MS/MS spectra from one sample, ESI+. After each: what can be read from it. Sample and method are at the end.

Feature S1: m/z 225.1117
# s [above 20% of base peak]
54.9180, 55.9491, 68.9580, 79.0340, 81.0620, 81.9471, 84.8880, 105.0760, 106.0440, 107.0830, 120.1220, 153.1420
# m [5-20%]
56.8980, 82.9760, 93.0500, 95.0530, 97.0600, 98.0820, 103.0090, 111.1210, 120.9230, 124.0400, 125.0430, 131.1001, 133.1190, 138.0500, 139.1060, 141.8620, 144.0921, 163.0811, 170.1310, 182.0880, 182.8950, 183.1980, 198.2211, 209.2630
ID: Ion formula probably C12H17O4+. A better scan would help confirm this. Some main peaks are unassigned, so the spectrum may be mixed. It comes off at 2083 s.

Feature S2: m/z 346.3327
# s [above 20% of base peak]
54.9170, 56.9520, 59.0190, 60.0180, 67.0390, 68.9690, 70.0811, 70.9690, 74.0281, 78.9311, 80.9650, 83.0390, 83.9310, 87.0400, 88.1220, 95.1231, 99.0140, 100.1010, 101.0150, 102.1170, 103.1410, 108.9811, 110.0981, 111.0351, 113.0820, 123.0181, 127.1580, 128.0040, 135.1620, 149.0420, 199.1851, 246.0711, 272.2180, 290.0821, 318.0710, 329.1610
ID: Not annotated. It comes off at 2084 s.

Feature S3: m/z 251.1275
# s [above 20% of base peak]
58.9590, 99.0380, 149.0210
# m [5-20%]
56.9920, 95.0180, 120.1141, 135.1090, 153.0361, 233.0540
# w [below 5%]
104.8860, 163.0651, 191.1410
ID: Ion formula probably C14H19O4+. This spectrum alone may not be enough to confirm it. Some main peaks are unassigned, so the spectrum may be mixed. It comes off at 2085 s.

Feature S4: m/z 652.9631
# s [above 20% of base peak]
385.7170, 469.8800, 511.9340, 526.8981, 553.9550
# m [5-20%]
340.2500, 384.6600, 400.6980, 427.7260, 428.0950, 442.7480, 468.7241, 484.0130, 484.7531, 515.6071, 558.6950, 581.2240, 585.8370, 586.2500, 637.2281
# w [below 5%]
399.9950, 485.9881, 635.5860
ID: Reads as inorganic or metal-containing ion. It comes off at 2087 s.

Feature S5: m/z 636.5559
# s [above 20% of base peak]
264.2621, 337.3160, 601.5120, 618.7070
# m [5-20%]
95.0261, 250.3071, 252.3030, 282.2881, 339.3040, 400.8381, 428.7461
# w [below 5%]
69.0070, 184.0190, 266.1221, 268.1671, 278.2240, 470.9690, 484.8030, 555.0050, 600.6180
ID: Ion formula probably C39H74NO5+. Some main peaks are unassigned, so the spectrum may be mixed. It comes off at 2087 s.

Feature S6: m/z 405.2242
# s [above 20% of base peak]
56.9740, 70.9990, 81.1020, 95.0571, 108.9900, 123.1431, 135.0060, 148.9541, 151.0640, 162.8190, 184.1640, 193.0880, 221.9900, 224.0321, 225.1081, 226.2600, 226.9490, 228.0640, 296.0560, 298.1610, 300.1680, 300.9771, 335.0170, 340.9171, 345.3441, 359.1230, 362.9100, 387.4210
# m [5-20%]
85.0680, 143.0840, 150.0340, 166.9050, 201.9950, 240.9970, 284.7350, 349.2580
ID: Ion formula probably C21H34NaO6+. This ion alone may not settle the call. Some main peaks are unassigned, so the spectrum may be mixed. It comes off at 2088 s.

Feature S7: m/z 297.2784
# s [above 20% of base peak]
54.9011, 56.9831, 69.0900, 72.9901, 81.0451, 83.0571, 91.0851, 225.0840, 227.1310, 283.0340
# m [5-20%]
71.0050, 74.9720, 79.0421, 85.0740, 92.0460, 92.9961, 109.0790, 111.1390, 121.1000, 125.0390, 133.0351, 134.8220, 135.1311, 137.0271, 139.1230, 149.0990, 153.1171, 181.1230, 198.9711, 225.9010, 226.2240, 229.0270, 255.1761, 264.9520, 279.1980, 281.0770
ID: Unknown. It comes off at 2088 s.

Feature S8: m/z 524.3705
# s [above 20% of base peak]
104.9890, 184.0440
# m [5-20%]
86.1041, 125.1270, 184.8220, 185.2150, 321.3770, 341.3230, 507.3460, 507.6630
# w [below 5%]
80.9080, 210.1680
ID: Ion formula probably C26H55NO7P+. It comes off at 2089 s.

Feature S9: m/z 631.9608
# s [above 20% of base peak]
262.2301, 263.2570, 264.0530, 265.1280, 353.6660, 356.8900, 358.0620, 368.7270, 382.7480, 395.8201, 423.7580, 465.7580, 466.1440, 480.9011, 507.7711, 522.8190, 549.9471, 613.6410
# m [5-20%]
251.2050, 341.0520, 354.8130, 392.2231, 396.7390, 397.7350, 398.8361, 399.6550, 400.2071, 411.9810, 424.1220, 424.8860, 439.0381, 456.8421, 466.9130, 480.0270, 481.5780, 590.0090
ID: Reads as inorganic or metal-containing ion. It comes off at 2089 s.

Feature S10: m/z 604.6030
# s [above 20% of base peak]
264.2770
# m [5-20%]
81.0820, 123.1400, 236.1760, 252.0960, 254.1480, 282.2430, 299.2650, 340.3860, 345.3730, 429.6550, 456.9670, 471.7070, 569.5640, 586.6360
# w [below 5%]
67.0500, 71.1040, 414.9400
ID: Ion formula probably C40H78NO2+. A better scan would help confirm this. Some main peaks are unassigned, so the spectrum may be mixed. It comes off at 2091 s.

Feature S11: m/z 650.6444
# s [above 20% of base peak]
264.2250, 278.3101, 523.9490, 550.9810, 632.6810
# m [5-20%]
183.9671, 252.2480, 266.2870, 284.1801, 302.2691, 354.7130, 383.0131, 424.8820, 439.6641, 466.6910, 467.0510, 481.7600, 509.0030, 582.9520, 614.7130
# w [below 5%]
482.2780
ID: Ion formula probably C42H84NO3+. Some main peaks are unassigned, so the spectrum may be mixed. It comes off at 2094 s.

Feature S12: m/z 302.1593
# s [above 20% of base peak]
99.0441 [C5H7O2+]
# m [5-20%]
102.1020, 213.1910
ID: C14H24NO6+; most likely C14H20O6 as [M+NH4]+. No structure assigned. A better scan would help confirm this. It comes off at 2094 s.

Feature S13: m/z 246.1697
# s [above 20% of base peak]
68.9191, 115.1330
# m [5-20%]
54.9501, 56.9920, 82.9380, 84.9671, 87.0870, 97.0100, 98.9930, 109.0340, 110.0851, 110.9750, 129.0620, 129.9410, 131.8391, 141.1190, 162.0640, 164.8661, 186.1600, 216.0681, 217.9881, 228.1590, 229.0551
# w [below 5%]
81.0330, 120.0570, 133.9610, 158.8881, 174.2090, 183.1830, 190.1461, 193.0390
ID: Ion formula probably C12H24NO4+. Some main peaks are unassigned, so the spectrum may be mixed. It comes off at 2097 s.

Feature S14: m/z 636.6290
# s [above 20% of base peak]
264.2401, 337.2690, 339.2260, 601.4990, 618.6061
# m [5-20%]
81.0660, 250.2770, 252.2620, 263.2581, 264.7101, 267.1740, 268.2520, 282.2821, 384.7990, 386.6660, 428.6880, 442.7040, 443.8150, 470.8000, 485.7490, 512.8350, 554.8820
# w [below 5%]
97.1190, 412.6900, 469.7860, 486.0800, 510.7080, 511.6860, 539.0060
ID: Ion formula probably C41H82NO3+. Some main peaks are unassigned, so the spectrum may be mixed. It comes off at 2098 s.

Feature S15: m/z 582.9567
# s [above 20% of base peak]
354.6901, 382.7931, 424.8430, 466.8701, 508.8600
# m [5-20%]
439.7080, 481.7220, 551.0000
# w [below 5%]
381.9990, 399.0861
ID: Reads as inorganic or metal-containing ion. It comes off at 2098 s.

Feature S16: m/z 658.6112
# s [above 20% of base peak]
264.2050, 292.2970 [C18H39NNa+]
# m [5-20%]
280.2950, 310.2931, 640.6540
ID: A weak lead: Cer 41:1;O2, C41H81NO3, [M+Na]+. It comes off at 2099 s.

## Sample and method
Sample origin: Homo sapiens
Acquired on: Orbitrap Eclipse
Study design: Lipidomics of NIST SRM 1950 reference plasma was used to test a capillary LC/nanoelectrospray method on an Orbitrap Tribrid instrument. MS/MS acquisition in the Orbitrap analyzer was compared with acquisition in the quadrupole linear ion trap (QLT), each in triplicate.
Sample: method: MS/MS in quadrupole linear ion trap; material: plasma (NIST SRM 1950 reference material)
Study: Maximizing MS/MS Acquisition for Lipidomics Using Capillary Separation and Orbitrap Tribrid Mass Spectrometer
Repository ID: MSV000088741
